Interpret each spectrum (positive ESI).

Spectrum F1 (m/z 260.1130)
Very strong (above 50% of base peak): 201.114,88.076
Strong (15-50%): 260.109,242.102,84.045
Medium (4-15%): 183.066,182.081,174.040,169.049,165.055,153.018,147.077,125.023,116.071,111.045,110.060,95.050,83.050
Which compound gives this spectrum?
Best ion formula, uncertain: C11H18NO6+. Confidence 0.75. Eluted at 53 s.
Assigned peaks: 83.050 C5H7O+; 84.045 C4H6NO+; 88.076 C4H10NO+; 95.050 C6H7O+; 110.060 C6H8NO+; 111.045 C6H7O2+; 116.071 C5H10NO2+; 125.023 C6H5O3+; 165.055 C9H9O3+; 169.049 C8H9O4+; 174.040 C6H8NO5+; 182.081 C9H12NO3+; 183.066 C9H11O4+; 201.114 C10H17O4+

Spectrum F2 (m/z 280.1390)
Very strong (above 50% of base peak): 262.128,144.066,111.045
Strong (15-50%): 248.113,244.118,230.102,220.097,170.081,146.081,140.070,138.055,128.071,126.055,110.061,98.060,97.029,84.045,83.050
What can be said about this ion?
Ion C11H22NO7+, likely [M+H]+ of C11H21NO7; structure open. Confidence 0.71. Eluted at 47 s.
Assigned peaks: 83.050 C5H7O+; 84.045 C4H6NO+; 97.029 C5H5O2+; 98.060 C5H8NO+; 110.061 C6H8NO+; 111.045 C6H7O2+; 126.055 C6H8NO2+; 128.071 C6H10NO2+; 138.055 C7H8NO2+; 140.070 C7H10NO2+; 144.066 C6H10NO3+; 146.081 C6H12NO3+; 170.081 C8H12NO3+; 230.102 C10H16NO5+; 244.118 C11H18NO5+; 248.113 C10H18NO6+

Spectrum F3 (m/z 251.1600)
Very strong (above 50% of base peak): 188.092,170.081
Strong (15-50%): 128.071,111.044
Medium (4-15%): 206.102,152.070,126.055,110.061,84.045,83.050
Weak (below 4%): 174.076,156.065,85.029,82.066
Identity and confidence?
Ion C10H23N2O5+, likely [M+NH4]+ of C10H19NO5; structure open. Class: Organooxygen compounds. Confidence 0.80. Eluted at 47 s.
Assigned peaks: 83.050 C5H7O+; 84.045 C4H6NO+; 110.061 C6H8NO+; 111.044 C6H7O2+; 126.055 C6H8NO2+; 128.071 C6H10NO2+; 152.070 C8H10NO2+; 170.081 C8H12NO3+; 188.092 C8H14NO4+; 206.102 C8H16NO5+

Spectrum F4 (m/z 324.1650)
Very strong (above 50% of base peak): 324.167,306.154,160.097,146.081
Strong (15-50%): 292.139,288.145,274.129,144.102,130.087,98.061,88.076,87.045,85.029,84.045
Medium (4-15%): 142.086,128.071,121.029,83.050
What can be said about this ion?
Ion C13H26NO8+, likely [M+H]+ of C13H25NO8; structure open. Confidence 0.85. Eluted at 51 s.
Assigned peaks: 83.050 C5H7O+; 84.045 C4H6NO+; 85.029 C4H5O2+; 87.045 C4H7O2+; 88.076 C4H10NO+; 98.061 C5H8NO+; 121.029 C7H5O2+; 128.071 C6H10NO2+; 130.087 C6H12NO2+; 142.086 C7H12NO2+; 144.102 C7H14NO2+; 146.081 C6H12NO3+; 160.097 C7H14NO3+; 274.129 C12H20NO6+; 288.145 C13H22NO6+; 324.167 C13H26NO8+ (precursor)

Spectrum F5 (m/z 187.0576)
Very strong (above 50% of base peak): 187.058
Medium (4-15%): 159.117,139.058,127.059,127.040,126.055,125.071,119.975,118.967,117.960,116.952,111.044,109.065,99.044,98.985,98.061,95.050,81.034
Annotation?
Best ion formula, uncertain: C6H12NaO5+. A better scan would help confirm this. Eluted at 46 s.

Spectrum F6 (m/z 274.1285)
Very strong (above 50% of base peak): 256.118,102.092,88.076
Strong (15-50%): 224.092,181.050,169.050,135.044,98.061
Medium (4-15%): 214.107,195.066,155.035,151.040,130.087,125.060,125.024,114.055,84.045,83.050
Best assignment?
Ion C12H20NO6+, likely [M+H]+ of C12H19NO6; structure open. Confidence 0.83. Eluted at 56 s.
Assigned peaks: 83.050 C5H7O+; 84.045 C4H6NO+; 88.076 C4H10NO+; 98.061 C5H8NO+; 102.092 C5H12NO+; 114.055 C5H8NO2+; 125.024 C6H5O3+; 125.060 C7H9O2+; 130.087 C6H12NO2+; 135.044 C8H7O2+; 155.035 C7H7O4+; 169.050 C8H9O4+; 181.050 C9H9O4+; 195.066 C10H11O4+; 214.107 C10H16NO4+; 224.092 C11H14NO4+

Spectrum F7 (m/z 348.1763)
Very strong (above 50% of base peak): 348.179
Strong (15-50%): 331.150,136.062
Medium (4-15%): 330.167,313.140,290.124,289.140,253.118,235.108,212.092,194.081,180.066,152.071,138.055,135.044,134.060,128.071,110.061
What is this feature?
Best ion formula, uncertain: C14H26N3O7+. Confidence 0.52. Eluted at 51 s.
Assigned peaks: 110.061 C6H8NO+; 128.071 C6H10NO2+; 134.060 C8H8NO+; 135.044 C8H7O2+; 138.055 C7H8NO2+; 152.071 C8H10NO2+; 180.066 C9H10NO3+; 212.092 C10H14NO4+; 235.108 C12H15N2O3+; 253.118 C12H17N2O4+; 289.140 C12H21N2O6+; 290.124 C12H20NO7+; 313.140 C14H21N2O6+; 330.167 C14H24N3O6+; 331.150 C14H23N2O7+; 348.179 C14H26N3O7+ (precursor)

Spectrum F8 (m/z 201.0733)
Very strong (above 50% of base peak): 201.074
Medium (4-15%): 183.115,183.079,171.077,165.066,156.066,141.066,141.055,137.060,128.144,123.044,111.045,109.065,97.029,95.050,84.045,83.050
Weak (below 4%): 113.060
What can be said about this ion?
Best ion formula, uncertain: C7H14NaO5+. A better scan would help confirm this. Eluted at 53 s.

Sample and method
Source given for the study: environmental samples
Acquired on: Q Exactive
Preparation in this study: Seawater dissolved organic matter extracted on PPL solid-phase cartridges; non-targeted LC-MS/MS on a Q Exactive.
Extract: PPL solid-phase extraction
Material: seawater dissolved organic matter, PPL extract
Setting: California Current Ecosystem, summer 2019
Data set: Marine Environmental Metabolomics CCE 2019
